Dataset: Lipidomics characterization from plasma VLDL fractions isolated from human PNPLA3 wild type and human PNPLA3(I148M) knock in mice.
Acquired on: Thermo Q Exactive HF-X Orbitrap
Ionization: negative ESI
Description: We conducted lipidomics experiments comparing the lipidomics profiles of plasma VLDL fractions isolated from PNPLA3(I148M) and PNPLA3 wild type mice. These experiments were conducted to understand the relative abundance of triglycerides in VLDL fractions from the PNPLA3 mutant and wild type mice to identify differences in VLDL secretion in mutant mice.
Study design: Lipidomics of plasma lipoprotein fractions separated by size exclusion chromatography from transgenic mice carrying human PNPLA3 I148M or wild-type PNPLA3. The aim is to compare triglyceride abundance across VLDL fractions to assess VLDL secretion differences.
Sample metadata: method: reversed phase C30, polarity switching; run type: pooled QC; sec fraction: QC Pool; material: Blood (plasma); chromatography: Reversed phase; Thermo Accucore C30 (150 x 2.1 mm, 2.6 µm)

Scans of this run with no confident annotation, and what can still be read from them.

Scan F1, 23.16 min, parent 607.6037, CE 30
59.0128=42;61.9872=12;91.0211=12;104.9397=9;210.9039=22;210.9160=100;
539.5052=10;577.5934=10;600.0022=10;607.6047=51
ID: Likely inorganic or metal-containing ion. Estimated probability 0.65.

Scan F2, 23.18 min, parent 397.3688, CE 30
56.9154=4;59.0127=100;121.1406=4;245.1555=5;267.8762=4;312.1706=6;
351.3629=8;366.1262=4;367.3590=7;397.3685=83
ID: The ion is C25H49O3-.

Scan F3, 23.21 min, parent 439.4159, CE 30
51.9652=3;59.0127=50;76.9428=3;87.0439=11;132.0886=3;320.0255=3;
393.4101=11 C27H53O-;395.3892=44 C26H51O2-;409.4055=28 C27H53O2-;439.4154=100 C28H55O3- (precursor)
ID: The ion is C28H55O3-. Estimated probability 0.99.

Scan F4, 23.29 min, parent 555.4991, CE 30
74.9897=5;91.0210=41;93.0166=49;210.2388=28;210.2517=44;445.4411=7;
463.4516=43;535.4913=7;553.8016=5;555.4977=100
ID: Best ion formula, uncertain: C34H67O5-. Another ion of the same compound would help confirm this. Much of the strong signal is not assigned to this ion. The spectrum may be mixed.

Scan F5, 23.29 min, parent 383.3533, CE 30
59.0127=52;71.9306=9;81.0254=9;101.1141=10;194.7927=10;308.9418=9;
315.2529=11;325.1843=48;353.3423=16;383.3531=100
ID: The ion is C24H47O3-.

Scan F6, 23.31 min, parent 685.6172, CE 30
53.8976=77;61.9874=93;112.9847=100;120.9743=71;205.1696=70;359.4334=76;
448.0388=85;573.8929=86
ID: Likely inorganic or metal-containing ion. Estimated probability 0.65.

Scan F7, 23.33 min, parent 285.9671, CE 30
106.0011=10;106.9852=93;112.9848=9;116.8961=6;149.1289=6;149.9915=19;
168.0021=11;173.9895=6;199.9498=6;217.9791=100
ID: Likely inorganic or metal-containing ion. Estimated probability 0.80.

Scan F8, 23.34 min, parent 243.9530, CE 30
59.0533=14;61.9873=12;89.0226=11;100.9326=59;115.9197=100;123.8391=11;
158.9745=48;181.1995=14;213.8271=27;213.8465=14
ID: Likely inorganic or metal-containing ion. Estimated probability 0.80.
